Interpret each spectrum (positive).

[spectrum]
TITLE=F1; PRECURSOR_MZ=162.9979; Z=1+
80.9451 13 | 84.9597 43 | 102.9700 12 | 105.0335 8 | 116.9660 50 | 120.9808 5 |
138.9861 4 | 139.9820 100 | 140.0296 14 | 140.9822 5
Likely inorganic or metal-containing ion. A better scan would help confirm this. Confidence 0.78. Retention 1.6 min.

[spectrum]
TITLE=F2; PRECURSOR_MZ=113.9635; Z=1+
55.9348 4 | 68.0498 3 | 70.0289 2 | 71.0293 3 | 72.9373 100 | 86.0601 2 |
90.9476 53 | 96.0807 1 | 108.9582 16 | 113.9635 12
Likely iron adduct ion: FeC2H4NO+. Confidence 0.97. Retention 1.6 min.

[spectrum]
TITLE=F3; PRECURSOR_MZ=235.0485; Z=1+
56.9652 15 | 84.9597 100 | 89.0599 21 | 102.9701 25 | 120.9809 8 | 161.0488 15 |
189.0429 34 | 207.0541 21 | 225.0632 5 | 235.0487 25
Likely calcium adduct ion: CaC7H15O6+. Confidence 0.77. Retention 1.7 min.

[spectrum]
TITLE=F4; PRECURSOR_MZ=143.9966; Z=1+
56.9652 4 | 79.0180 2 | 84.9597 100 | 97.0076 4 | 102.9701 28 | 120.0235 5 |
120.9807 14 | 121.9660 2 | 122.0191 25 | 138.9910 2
Likely inorganic or metal-containing ion. Confidence 0.80. Retention 1.7 min.

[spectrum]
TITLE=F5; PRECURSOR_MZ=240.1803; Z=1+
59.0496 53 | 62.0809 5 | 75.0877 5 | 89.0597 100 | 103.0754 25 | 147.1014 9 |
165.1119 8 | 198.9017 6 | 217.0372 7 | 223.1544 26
[M+NH4]+ of C10H22O5, probably Tetraglyme, COCCOCCOCCOCCOC. Likely class: Organooxygen compounds. Confidence 0.80. Retention 1.7 min.
Assigned peaks: 59.0496 = C3H7O+ | 89.0597 = C4H9O2+ (*COCCOC) | 103.0754 = C5H11O2+ (*CCOCCOC) | 147.1014 = C7H15O3+ (*CCOCCOCCOC) | 165.1119 = C7H17O4+ (*OCCOCCOCCOC) | 223.1544 = C10H23O5+ (loss of NH3)
Possible structures for C10H22O5 [M+NH4]+ (probability): Tetraglyme, COCCOCCOCCOCCOC 0.80 | something else 0.20

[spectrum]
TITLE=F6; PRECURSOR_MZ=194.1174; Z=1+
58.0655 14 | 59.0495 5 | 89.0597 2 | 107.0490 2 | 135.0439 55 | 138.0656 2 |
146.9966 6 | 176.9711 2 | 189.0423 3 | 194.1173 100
[M]+ of C11H16NO2; best candidate, uncertain: (4-carboxyphenyl)methyl-trimethylazanium, C[N+](C)(C)Cc1ccc(C(=O)O)cc1. Confidence 0.55. Retention 1.7 min.
Assigned peaks: 58.0655 = C3H8N+ | 59.0495 = C3H7O+ | 135.0439 = C8H7O2+ (loss of C3H9N) | 194.1173 = C11H16NO2+ precursor
Possible structures for C11H16NO2 [M]+ (probability): (4-carboxyphenyl)methyl-trimethylazanium, C[N+](C)(C)Cc1ccc(C(=O)O)cc1 0.55 | (3-carboxyphenyl)methyl-trimethylazanium, C[N+](C)(C)Cc1cccc(C(=O)O)c1 0.06 | something else 0.39

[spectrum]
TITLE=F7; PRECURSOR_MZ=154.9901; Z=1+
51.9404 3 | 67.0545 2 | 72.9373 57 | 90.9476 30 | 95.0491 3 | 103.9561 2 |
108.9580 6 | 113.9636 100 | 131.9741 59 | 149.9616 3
Likely inorganic or metal-containing ion. Confidence 0.80. Retention 1.7 min.

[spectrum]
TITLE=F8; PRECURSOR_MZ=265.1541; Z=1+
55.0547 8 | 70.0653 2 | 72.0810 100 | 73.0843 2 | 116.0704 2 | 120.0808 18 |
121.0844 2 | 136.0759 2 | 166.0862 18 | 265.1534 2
[M+H]+ of C14H20N2O3; probably Valylphenylalanine, CC(C)C(N)C(=O)NC(Cc1ccccc1)C(=O)O or a near isomer. Confidence 0.77. Retention 1.7 min.
Assigned peaks: 55.0547 = C4H7+ | 72.0810 = C4H10N+ | 120.0808 = C8H10N+ | 166.0862 = C9H12NO2+ (loss of C5H9NO) | 265.1534 = C14H21N2O3+ precursor
Possible structures for C14H20N2O3 [M+H]+ (probability): Valylphenylalanine, CC(C)C(N)C(=O)NC(Cc1ccccc1)C(=O)O 0.77 | something else 0.23

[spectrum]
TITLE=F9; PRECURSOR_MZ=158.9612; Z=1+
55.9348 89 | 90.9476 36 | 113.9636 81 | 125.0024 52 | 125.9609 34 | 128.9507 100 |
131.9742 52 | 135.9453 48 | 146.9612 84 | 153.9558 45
Likely inorganic or metal-containing ion. Confidence 0.80. Retention 1.7 min.

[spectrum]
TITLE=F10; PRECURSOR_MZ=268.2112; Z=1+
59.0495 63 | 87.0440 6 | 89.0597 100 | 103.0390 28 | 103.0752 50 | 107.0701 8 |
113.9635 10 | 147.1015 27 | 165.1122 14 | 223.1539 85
Tentative composition C12H30NO5+. This spectrum alone may not be enough to confirm it. Confidence 0.73. Retention 1.7 min.
Assigned peaks: 59.0495 = C3H7O+ | 87.0440 = C4H7O2+ | 89.0597 = C4H9O2+ | 103.0390 = C4H7O3+ | 103.0752 = C5H11O2+ | 107.0701 = C4H11O3+ | 147.1015 = C7H15O3+ | 165.1122 = C7H17O4+ | 223.1539 = C10H23O5+ (loss of C2H7N)

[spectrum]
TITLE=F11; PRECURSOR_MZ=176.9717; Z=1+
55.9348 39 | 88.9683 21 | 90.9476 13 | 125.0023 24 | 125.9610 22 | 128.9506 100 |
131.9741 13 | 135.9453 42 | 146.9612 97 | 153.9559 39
Likely inorganic or metal-containing ion. Confidence 0.80. Retention 1.7 min.

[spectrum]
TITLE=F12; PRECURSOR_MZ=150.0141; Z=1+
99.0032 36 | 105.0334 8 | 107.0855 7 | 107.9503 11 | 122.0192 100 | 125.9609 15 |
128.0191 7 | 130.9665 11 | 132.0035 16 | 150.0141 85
Precursor loses H2O to 132.0035, CO to 122.0192. Retention 1.8 min.

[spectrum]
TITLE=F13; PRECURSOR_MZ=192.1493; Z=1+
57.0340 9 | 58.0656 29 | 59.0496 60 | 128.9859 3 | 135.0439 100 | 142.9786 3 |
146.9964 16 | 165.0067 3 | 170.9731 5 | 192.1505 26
Small ions: 58.0656 C3H8N+. Retention 1.8 min.

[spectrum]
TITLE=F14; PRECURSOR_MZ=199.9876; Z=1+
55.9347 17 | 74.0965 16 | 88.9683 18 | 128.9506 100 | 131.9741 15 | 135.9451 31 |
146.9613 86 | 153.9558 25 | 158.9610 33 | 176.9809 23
Likely inorganic or metal-containing ion. Confidence 0.80. Retention 1.8 min.

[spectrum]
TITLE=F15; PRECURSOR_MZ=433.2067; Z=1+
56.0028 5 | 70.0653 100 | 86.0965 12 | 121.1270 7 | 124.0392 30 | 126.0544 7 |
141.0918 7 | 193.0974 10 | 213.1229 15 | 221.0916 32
Small ions: 124.0392 C6H6NO2+, 86.0965 C5H12N+, 70.0653 C4H8N+. Candidate ion formulas, none certain: C21H29N4O6+ 0.21. Retention 1.8 min.

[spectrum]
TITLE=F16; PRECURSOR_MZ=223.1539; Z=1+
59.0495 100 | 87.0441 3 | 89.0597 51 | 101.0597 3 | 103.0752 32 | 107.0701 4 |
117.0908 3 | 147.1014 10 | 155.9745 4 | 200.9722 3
[M+H]+ of C10H22O5; probably Tetraglyme, COCCOCCOCCOCCOC or a near isomer. Likely class: Organooxygen compounds. Confidence 0.73. Retention 1.9 min.
Assigned peaks: 59.0495 = C3H7O+ | 89.0597 = C4H9O2+ | 103.0752 = C5H11O2+ | 107.0701 = C4H11O3+ | 147.1014 = C7H15O3+ (loss of C3H8O2)
Possible structures for C10H22O5 [M+H]+ (probability): Tetraglyme, COCCOCCOCCOCCOC 0.39 | CC(O)COC(C)COCCOCCO (in silico) 0.04 | something else 0.57

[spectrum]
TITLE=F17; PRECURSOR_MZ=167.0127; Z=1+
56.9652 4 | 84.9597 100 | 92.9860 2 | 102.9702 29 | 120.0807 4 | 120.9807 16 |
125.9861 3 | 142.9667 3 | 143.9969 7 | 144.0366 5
Likely inorganic or metal-containing ion. Confidence 0.80. Retention 1.9 min.

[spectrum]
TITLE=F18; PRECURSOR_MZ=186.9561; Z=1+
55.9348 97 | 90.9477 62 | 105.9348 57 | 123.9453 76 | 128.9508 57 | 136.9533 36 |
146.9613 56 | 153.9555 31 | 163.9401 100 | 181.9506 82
Likely inorganic or metal-containing ion. Confidence 0.80. Retention 2.0 min.

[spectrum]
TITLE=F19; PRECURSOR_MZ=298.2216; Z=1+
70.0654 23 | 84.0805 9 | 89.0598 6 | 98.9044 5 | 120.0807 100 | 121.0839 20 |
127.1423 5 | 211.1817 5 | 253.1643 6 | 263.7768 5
Small ions: 89.0598 C4H9O2+, 84.0805 C5H10N+, 70.0654 C4H8N+. Retention 2.0 min.

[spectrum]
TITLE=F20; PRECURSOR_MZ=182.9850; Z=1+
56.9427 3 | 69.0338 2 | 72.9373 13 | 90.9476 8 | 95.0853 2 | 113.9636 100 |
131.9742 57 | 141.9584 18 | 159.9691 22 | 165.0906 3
Likely inorganic or metal-containing ion. Confidence 0.80. Retention 2.1 min.

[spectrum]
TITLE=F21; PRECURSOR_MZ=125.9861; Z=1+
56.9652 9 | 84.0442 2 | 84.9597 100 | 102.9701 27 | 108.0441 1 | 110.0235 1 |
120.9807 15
Likely calcium adduct ion: CaC3H4NO2+. Confidence 0.65. Retention 2.1 min.

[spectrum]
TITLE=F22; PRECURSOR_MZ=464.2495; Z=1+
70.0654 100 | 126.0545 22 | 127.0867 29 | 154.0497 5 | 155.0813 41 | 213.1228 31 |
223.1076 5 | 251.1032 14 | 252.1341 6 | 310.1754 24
[M+H]+ of C22H33N5O6; probably NCC(=O)N1CCCC1C(=O)N1CCCC1C(=O)N1CCCC1C(=O)N1CCCC1C(=O)O or a near isomer. Confidence 0.73. Retention 2.1 min.
Assigned peaks: 70.0654 = C4H8N+ | 126.0545 = C6H8NO2+ | 127.0867 = C6H11N2O+ | 154.0497 = C7H8NO3+ | 155.0813 = C7H11N2O2+ | 213.1228 = C10H17N2O3+ | 223.1076 = C11H15N2O3+ | 251.1032 = C12H15N2O4+ | 252.1341 = C12H18N3O3+ | 310.1754 = C15H24N3O4+
Possible structures for C22H33N5O6 [M+H]+ (probability): NCC(=O)N1CCCC1C(=O)N1CCCC1C(=O)N1CCCC1C(=O)N1CCCC1C(=O)O 0.73 | something else 0.27

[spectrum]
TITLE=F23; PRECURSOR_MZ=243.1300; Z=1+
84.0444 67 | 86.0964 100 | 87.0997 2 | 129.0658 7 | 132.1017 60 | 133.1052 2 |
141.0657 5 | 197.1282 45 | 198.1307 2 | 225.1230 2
Small ions: 132.1017 C6H14NO2+, 86.0964 C5H12N+. Retention 2.1 min.

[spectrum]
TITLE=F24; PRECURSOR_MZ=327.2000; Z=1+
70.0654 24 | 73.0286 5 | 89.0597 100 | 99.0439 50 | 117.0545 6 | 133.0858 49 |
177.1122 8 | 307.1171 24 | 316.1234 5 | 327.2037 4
Small ions: 133.0858 C6H13O3+, 117.0545 C5H9O3+, 99.0439 C5H7O2+, 89.0597 C4H9O2+, 70.0654 C4H8N+. Retention 2.1 min.

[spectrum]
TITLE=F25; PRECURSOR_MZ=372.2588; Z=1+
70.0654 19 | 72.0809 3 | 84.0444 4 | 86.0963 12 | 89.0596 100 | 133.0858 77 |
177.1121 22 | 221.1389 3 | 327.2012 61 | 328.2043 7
C16H38NO8+; most likely C16H34O8 as [M+NH4]+. No structure assigned. Likely class: Organooxygen compounds. Confidence 0.86. Retention 2.1 min.
Assigned peaks: 89.0596 = C4H9O2+ | 133.0858 = C6H13O3+ | 177.1121 = C8H17O4+ | 327.2012 = C14H31O8+ (loss of C2H7N)
Possible structures for C16H34O8 [M+NH4]+ (probability): CCOCCOCCOCCOCCOCCOCCOCCO 0.30 | CCC(O)COCCOCCOCCOCCOCCOCCO 0.05 | something else 0.65

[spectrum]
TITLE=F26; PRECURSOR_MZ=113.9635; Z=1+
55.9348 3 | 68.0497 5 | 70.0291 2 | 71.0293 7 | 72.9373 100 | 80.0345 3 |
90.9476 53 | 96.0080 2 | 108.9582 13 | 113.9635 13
Likely iron adduct ion: FeC2H4NO+. Confidence 0.97. Retention 2.2 min.

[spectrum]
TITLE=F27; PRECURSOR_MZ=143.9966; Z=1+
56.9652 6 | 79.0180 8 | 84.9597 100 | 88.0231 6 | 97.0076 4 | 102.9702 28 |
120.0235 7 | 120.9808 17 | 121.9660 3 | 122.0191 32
Likely inorganic or metal-containing ion. Confidence 0.80. Retention 2.2 min.

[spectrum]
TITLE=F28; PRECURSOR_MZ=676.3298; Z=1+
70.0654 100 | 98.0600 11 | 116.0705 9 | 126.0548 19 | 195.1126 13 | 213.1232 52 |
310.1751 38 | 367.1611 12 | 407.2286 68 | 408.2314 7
C31H46N7O10+; most likely C31H45N7O10 as [M+H]+. No structure assigned. Confidence 0.72. Retention 2.2 min.
Assigned peaks: 70.0654 = C4H8N+ | 98.0600 = C5H8NO+ | 116.0705 = C5H10NO2+ | 126.0548 = C6H8NO2+ | 195.1126 = C10H15N2O2+ | 213.1232 = C10H17N2O3+ | 310.1751 = C15H24N3O4+

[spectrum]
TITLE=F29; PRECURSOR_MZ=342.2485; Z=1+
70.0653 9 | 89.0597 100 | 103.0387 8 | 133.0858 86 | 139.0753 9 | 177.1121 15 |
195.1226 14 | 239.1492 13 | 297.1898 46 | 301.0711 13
C15H36NO7+; most likely C15H32O7 as [M+NH4]+. No structure assigned. Confidence 0.77. Retention 2.2 min.
Assigned peaks: 89.0597 = C4H9O2+ | 103.0387 = C4H7O3+ | 133.0858 = C6H13O3+ | 139.0753 = C8H11O2+ | 177.1121 = C8H17O4+ | 195.1226 = C8H19O5+ | 239.1492 = C10H23O6+ | 297.1898 = C13H29O7+ (loss of C2H7N)
Possible structures for C15H32O7 [M+NH4]+ (probability): CC(C)OCCOCCOCCOCCOCCOCCO 0.14 | CCCOCCOCCOCCOCCOCCOCCO 0.05 | something else 0.81

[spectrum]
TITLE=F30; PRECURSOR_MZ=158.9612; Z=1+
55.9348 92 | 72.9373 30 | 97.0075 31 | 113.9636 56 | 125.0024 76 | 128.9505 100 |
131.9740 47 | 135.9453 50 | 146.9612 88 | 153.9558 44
Likely inorganic or metal-containing ion. Confidence 0.80. Retention 2.2 min.

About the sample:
Source: Homo sapiens
Instrument: Q Exactive
Preparation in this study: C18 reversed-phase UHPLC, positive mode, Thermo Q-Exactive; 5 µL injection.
Sample: time: 19:00; method: C18 reversed-phase, positive mode, Q Exactive
Title: SEED - - part 1 Jan 2018
